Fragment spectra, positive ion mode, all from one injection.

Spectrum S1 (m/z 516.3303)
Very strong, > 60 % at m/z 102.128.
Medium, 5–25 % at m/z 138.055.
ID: Candidate ion formulas, none certain: C30H46NO6+ 0.89. Assuming C30H46NO6+: fragments: 138.055 C7H8NO2+, 102.128 C6H16N+. Eluted at 631 s.

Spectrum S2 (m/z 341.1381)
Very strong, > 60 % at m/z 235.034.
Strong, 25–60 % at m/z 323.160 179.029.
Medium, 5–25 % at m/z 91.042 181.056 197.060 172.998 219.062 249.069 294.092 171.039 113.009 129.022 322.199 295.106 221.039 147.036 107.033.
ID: Composition C20H21O5+; not identified further. A better scan would help confirm this. Some main peaks are unassigned, so the spectrum may be mixed. Eluted at 616 s.

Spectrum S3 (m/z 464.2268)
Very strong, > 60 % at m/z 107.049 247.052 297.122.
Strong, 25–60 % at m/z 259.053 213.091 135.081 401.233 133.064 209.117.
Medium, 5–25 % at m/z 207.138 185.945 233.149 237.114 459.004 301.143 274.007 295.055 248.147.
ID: Ion formula probably C24H34NO8+. Another ion of the same compound would help confirm this. Eluted at 613 s.

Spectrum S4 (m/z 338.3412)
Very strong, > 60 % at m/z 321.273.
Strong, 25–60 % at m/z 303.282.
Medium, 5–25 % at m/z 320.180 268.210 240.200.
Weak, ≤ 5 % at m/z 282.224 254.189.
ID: Composition C22H44NO+; not identified further. A better scan would help confirm this. Some main peaks are unassigned, so the spectrum may be mixed. Eluted at 588 s.

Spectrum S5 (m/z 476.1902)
Very strong, > 60 % at m/z 119.085 [C9H11+].
Medium, 5–25 % at m/z 133.065 [C9H9O+] 134.072 [C9H10O+•] 135.080 [C9H11O+] 118.078 [C9H10+•] 238.050 [C14H8NO3+] 250.180 [C15H24NO2+] 441.347 117.070 [C9H9+] 105.070 [C8H9+] 106.077.
Weak, ≤ 5 % at m/z 91.054 [C7H7+] 253.060.
ID: Ion formula probably C24H30NO9+. Another ion of the same compound would help confirm this. Eluted at 578 s.

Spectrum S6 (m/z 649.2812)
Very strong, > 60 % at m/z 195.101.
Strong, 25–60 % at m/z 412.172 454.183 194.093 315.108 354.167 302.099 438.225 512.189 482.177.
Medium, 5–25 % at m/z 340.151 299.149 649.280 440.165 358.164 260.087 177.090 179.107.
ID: Not annotated. Eluted at 585 s.

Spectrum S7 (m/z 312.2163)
Very strong, > 60 % at m/z 165.054 [C9H9O3+].
Strong, 25–60 % at m/z 183.065 [C9H11O4+] 267.195 [C16H27O3+ (CH3NO lost)].
Medium, 5–25 % at m/z 123.044 [C7H7O2+] 165.127 [C11H17O+] 203.107 249.184 [C16H25O2+ (CH5NO2 lost)] 277.180 [C17H25O3+ (H2O + NH3 lost)] 239.127 [C13H19O4+ (C4H11N lost)] 161.095 [C11H13O+] 259.169 [C17H23O2+ (2 H2O + NH3 lost)].
Weak, ≤ 5 % at m/z 284.222 [C16H30NO3+ (CO lost)].
ID: C17H30NO4+; most likely C17H26O4 as [M+NH4]+. No structure assigned. Eluted at 674 s.

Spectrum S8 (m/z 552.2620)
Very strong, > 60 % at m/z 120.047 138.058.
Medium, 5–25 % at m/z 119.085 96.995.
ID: Fragments with one fitting formula: 119.085 C9H11+. Candidate ion formulas, none certain: C28H42NO8S+ 0.09. Eluted at 641 s.

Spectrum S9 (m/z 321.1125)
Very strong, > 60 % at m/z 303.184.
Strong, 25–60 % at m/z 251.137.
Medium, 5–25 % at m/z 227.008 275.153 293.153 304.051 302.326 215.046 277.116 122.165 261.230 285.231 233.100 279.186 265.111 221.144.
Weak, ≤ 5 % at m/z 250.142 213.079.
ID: Composition C20H17O4+; not identified further. A better scan would help confirm this. Some main peaks are unassigned, so the spectrum may be mixed. Eluted at 560 s.

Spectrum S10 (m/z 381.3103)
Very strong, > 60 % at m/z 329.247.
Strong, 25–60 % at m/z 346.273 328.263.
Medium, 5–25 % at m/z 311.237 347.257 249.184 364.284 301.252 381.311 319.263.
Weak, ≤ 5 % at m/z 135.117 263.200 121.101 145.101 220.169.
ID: Ion formula probably C22H41N2O3+. The call may need more than this one scan. Some main peaks are unassigned, so the spectrum may be mixed. Eluted at 576 s.

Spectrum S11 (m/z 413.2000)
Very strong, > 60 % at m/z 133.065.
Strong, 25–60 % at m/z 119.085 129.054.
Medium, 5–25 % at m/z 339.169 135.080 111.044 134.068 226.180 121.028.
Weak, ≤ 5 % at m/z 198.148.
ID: Fragments with one fitting formula: 135.080 C9H11O+, 129.054 C6H9O3+, 119.085 C9H11+, 111.044 C6H7O2+. Eluted at 678 s.

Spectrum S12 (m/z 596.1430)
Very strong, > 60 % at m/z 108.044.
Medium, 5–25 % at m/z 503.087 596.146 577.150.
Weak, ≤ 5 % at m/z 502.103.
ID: Fragments with one fitting formula: 108.044 C6H6NO+. Eluted at 546 s.

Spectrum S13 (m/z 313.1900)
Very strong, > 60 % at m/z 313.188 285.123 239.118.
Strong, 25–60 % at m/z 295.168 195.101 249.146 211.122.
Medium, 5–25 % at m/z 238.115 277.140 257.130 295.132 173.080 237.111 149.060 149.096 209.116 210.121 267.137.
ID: Fragments with one fitting formula: 149.096 C10H13O+. Eluted at 567 s.

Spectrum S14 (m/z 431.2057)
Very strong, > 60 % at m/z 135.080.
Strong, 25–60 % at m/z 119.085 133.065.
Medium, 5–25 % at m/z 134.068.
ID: Candidate ion formulas, none certain: C24H31O7+ 0.71. The first would be C24H30O7 as [M+H]+. Assuming C24H31O7+: fragments: 135.080 C9H11O+, 133.065 C9H9O+, 119.085 C9H11+. Eluted at 609 s.

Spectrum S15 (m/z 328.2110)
Very strong, > 60 % at m/z 199.060 [C9H11O5+] 181.049.
Strong, 25–60 % at m/z 209.117 [C12H17O3+].
Medium, 5–25 % at m/z 139.039 [C7H7O3+] 265.178 310.187 191.106.
Weak, ≤ 5 % at m/z 223.206 [C15H27O+] 149.096 [C10H13O+].
ID: C17H30NO5+; most likely C17H26O5 as [M+NH4]+. No structure assigned. A better scan would help confirm this. Eluted at 607 s.

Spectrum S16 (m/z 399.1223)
Very strong, > 60 % at m/z 399.122 [C25H19O5+ precursor] 213.055 [C13H9O3+].
Medium, 5–25 % at m/z 119.085 [C9H11+] 285.140.
Weak, ≤ 5 % at m/z 195.102 133.065 [C9H9O+].
ID: Ion formula probably C25H19O5+. Eluted at 620 s.
Possible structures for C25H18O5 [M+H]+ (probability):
- bis[4-(4-hydroxyphenoxy)phenyl]methanone, O=C(c1ccc(Oc2ccc(O)cc2)cc1)c1ccc(Oc2ccc(O)cc2)cc1, p=0.24
- bis[4-hydroxy-2-(4-hydroxyphenyl)phenyl]methanone, O=C(c1ccc(O)cc1-c1ccc(O)cc1)c1ccc(O)cc1-c1ccc(O)cc1, p=0.09
- bis[4-(3-hydroxyphenoxy)phenyl]methanone, O=C(c1ccc(Oc2cccc(O)c2)cc1)c1ccc(Oc2cccc(O)c2)cc1, p=0.07
- bis[4-(2-hydroxyphenoxy)phenyl]methanone, O=C(c1ccc(Oc2ccccc2O)cc1)c1ccc(Oc2ccccc2O)cc1, p=0.05
- bis[3-hydroxy-2-(4-hydroxyphenyl)phenyl]methanone, O=C(c1cccc(O)c1-c1ccc(O)cc1)c1cccc(O)c1-c1ccc(O)cc1, p=0.04
- other, p=0.51

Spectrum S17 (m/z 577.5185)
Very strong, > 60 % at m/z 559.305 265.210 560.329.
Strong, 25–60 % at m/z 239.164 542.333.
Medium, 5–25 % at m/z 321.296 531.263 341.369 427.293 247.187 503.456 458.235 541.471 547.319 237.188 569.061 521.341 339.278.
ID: Composition C37H69O4+; not identified further. A better scan would help confirm this. Some main peaks are unassigned, so the spectrum may be mixed. Eluted at 590 s.

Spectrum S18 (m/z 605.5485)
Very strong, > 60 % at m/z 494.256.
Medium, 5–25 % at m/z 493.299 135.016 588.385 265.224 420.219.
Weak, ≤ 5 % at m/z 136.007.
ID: Ion formula probably C39H73O4+. A better scan would help confirm this. Some main peaks are unassigned, so the spectrum may be mixed. Eluted at 670 s.

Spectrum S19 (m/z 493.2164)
Very strong, > 60 % at m/z 119.085 [C9H11+] 135.080 [C9H11O+].
Strong, 25–60 % at m/z 133.064 [C9H9O+] 233.153 [C15H21O2+] 219.100 [C13H15O3+] 210.184 [C13H24NO+] 120.089 437.178.
Medium, 5–25 % at m/z 151.075 [C9H11O2+] 107.049 [C7H7O+] 357.144 [C19H21N2O5+] 250.177 213.092 379.043 266.174 173.096 [C12H13O+] 117.069 [C9H9+] 109.101 [C8H13+].
ID: Ion formula probably C24H33N2O9+. A better scan would help confirm this. Eluted at 584 s.

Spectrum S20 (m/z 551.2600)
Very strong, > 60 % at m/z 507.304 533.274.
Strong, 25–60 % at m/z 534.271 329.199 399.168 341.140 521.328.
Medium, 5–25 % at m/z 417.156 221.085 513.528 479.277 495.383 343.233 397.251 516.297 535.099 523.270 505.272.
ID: Ion formula probably C30H40NaO8+. A better scan would help confirm this. Eluted at 677 s.

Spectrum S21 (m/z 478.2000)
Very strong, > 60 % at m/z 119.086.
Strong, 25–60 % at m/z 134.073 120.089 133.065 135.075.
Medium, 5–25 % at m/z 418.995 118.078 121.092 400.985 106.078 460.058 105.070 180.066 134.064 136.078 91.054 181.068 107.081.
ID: Fragments with one fitting formula: 119.086 C9H11+, 105.070 C8H9+, 91.054 C7H7+. Eluted at 618 s.

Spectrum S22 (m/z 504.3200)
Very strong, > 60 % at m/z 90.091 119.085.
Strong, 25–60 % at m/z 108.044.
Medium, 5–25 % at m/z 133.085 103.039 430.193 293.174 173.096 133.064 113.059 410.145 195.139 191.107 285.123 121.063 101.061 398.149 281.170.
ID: Fragments with one fitting formula: 133.085 C6H13O3+, 119.085 C9H11+, 108.044 C6H6NO+, 103.039 C4H7O3+, 90.091 C4H12NO+. Commonly read as 133.085 (polyethylene glycol unit), though other structures fit. Eluted at 642 s.

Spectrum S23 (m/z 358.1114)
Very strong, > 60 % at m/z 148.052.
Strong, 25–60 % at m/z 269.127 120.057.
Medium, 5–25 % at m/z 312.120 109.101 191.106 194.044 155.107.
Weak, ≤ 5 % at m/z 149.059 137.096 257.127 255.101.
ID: Fragments with one fitting formula: 155.107 C9H15O2+, 109.101 C8H13+. Eluted at 582 s.

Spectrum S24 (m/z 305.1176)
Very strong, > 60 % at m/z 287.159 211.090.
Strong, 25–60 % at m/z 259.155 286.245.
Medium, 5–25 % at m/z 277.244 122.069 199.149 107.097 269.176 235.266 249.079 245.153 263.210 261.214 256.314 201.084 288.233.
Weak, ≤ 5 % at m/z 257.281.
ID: Composition C20H17O3+; not identified further. A better scan would help confirm this. Some main peaks are unassigned, so the spectrum may be mixed. Eluted at 555 s.

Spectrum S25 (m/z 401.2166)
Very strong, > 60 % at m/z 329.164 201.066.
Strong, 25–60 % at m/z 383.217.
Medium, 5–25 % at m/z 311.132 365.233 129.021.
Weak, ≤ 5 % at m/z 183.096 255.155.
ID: Composition C20H33O8+; not identified further. A better scan would help confirm this. Some main peaks are unassigned, so the spectrum may be mixed. Eluted at 572 s.

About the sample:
Organism or sample type: Homo sapiens
Instrument: LTQ Orbitrap Velos
Preparation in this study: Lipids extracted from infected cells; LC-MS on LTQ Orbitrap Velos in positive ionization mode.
Run details: strain: 2B4; material: cells; time: 48 h post-infection; dose: MOI 5; method: lipidomics, positive ionization, LTQ Orbitrap Velos; treatment: mock infection
Dataset: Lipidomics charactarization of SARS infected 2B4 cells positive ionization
